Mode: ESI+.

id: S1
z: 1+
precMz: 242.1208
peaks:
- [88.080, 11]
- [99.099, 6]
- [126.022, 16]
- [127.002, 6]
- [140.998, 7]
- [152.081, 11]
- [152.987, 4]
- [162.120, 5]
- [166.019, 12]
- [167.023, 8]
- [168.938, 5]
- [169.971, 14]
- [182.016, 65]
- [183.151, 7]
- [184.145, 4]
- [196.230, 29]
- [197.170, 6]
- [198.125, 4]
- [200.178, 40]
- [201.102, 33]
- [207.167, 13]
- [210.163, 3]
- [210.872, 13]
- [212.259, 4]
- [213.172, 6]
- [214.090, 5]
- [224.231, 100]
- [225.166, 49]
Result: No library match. Formula: undetermined. Eluted at 131 s.

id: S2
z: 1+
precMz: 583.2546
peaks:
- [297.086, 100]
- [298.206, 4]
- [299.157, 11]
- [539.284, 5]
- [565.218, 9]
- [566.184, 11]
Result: Tentative composition C33H35N4O6+. This scan alone may not settle the call. Eluted at 140 s.
Annotated peaks: 297.086 = C16H13N2O4+

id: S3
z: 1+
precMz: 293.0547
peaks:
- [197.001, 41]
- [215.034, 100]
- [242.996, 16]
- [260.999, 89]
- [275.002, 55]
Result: Likely inorganic or metal-containing ion. This scan alone may not settle the call. Eluted at 141 s.

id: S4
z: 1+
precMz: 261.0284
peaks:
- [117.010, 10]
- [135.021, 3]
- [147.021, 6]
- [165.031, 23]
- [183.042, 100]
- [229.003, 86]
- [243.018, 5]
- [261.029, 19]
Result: Likely metal adduct ion. Eluted at 142 s.

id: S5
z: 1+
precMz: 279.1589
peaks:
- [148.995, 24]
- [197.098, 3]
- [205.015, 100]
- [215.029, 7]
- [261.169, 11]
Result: Composition C16H23O4+; not identified further. This scan alone may not settle the call. Much of the strong signal is not assigned to this ion. Eluted at 148 s.

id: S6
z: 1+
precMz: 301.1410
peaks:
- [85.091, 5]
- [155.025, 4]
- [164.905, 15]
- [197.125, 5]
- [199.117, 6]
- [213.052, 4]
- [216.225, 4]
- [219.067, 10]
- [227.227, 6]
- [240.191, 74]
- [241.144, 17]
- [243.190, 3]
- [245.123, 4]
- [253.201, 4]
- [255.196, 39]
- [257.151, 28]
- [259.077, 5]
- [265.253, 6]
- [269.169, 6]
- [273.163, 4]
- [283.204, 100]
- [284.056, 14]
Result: Tentative composition C16H22NaO4+. This scan alone may not settle the call. Much of the strong signal is not assigned to this ion. Eluted at 158 s.

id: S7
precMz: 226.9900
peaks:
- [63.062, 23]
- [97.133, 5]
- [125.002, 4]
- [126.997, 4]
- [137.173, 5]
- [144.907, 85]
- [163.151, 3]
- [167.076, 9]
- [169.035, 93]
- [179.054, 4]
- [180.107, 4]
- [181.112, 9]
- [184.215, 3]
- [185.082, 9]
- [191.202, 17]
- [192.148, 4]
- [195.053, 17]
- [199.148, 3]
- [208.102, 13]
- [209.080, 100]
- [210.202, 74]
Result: Likely inorganic or metal-containing ion. This scan alone may not settle the call. Eluted at 168 s.

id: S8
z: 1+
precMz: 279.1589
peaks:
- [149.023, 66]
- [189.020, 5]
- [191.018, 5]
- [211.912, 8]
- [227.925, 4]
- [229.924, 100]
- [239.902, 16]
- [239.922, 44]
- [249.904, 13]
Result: Tentative composition C16H23O4+. Much of the strong signal is not assigned to this ion. Eluted at 178 s.

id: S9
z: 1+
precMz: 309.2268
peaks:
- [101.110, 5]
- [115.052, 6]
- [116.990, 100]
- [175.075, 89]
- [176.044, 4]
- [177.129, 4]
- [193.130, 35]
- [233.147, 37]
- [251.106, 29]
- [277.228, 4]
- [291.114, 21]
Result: Composition C15H33O6+; not identified further. This scan alone may not settle the call. Much of the strong signal is not assigned to this ion. Eluted at 180 s.

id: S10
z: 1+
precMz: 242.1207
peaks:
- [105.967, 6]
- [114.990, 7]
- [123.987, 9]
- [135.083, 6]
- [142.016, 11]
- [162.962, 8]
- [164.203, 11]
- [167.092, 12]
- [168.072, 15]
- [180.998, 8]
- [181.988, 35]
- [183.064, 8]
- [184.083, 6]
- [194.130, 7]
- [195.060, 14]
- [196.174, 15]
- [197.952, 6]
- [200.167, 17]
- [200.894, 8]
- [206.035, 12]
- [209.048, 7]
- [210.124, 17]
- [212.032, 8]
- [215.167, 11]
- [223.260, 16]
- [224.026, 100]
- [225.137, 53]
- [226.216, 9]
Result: Tentative composition C12H20NO2S+. This scan alone may not settle the call. Much of the strong signal is not assigned to this ion. Eluted at 184 s.

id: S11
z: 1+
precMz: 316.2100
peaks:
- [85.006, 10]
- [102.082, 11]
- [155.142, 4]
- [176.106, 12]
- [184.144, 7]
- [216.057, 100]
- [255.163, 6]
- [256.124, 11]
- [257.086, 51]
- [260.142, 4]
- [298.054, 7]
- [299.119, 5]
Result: Tentative composition C16H30NO5+. This scan alone may not settle the call. Much of the strong signal is not assigned to this ion. Eluted at 190 s.

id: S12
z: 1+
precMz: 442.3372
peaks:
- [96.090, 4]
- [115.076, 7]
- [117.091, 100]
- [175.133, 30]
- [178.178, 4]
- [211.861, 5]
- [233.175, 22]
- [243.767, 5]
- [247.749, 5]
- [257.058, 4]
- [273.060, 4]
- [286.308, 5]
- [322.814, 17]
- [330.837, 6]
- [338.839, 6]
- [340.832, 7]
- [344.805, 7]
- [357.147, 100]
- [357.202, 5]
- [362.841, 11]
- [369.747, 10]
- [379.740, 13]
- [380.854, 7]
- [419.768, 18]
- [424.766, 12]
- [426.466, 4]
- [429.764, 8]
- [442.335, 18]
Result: [M+NH4]+ of C21H44O8; best candidate, uncertain: PPG (7), CC(O)COC(C)COC(C)COC(C)COC(C)COC(C)COC(C)CO. Eluted at 192 s.

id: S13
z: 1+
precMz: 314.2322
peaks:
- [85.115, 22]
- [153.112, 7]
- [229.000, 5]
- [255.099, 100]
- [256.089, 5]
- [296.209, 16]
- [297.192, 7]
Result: Tentative composition C17H32NO4+. This scan alone may not settle the call. Much of the strong signal is not assigned to this ion. Eluted at 195 s.

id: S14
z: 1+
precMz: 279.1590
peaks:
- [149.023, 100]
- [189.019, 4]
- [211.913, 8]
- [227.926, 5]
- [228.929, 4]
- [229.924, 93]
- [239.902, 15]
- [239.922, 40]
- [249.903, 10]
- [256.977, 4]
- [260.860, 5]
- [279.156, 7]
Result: Tentatively Dibutyl phthalate, CCCCOC(=O)c1ccccc1C(=O)OCCCC or a related isomer (C16H22O4, [M+H]+). Eluted at 198 s.

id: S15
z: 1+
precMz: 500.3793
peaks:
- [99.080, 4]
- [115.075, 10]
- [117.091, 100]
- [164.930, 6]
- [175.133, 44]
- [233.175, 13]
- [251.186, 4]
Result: Likely PPG (8), CC(O)COC(C)COC(C)COC(C)COC(C)COC(C)COC(C)COC(C)CO (C24H50O9, [M+NH4]+). Eluted at 204 s.
Annotated peaks: 115.075 = C6H11O2+ | 117.091 = C6H13O2+ | 175.133 = C9H19O3+ | 233.175 = C12H25O4+ | 251.186 = C12H27O5+
Structure candidates for C24H50O9 [M+NH4]+, most likely first: PPG (8), CC(O)COC(C)COC(C)COC(C)COC(C)COC(C)COC(C)COC(C)CO 76% | OCCCOCCCOCCCOCCCOCCCOCCCOCCCOCCCO 5% | CC(O)COC(C)COC(C)COC(C)COCC(C)OCC(C)OCC(C)OCC(C)O 4% | not listed 15%

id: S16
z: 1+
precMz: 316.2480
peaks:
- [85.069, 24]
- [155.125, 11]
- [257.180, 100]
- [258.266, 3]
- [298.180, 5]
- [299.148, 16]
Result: Tentative composition C17H34NO4+. This scan alone may not settle the call. Much of the strong signal is not assigned to this ion. Eluted at 211 s.

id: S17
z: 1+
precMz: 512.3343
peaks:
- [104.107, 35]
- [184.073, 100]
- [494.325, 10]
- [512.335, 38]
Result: Tentatively the lipid LPC 16:0;O (C24H50NO8P, [M+H]+). Eluted at 213 s.
Annotated peaks: 104.107 = C5H14NO+ | 184.073 = C5H15NO4P+ | 494.325 = C24H49NO7P+ (loss of H2O) | 512.335 = C24H51NO8P+ (precursor)

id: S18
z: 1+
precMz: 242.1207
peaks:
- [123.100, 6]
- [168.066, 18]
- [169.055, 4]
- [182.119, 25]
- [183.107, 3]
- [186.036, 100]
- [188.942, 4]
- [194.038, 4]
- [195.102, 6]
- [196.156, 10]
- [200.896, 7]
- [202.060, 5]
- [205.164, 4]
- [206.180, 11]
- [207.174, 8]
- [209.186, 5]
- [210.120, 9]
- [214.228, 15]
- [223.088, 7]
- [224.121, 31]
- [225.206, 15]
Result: Tentative composition C12H20NO2S+. This scan alone may not settle the call. Much of the strong signal is not assigned to this ion. Eluted at 215 s.

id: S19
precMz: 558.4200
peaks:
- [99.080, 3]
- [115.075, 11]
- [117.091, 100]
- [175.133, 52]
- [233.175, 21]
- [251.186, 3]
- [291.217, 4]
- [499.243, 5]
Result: [M+NH4]+ of C27H56O10; best candidate, uncertain: PPG (9), CC(O)COC(C)COC(C)COC(C)COC(C)COC(C)COC(C)COC(C)COC(C)CO. Class: Organooxygen compounds. Eluted at 215 s.
Annotated peaks: 115.075 = C6H11O2+ | 117.091 = C6H13O2+ | 175.133 = C9H19O3+ | 233.175 = C12H25O4+
Structure candidates for C27H56O10 [M+NH4]+, most likely first: PPG (9), CC(O)COC(C)COC(C)COC(C)COC(C)COC(C)COC(C)COC(C)COC(C)CO 67% | not listed 33%

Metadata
MS platform: LTQ Velos ETD
Study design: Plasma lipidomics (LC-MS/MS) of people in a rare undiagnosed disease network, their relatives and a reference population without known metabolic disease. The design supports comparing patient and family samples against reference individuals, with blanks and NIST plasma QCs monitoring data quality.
Run type: pooled QC
Method: LC-MS/MS lipidomics positive mode
Data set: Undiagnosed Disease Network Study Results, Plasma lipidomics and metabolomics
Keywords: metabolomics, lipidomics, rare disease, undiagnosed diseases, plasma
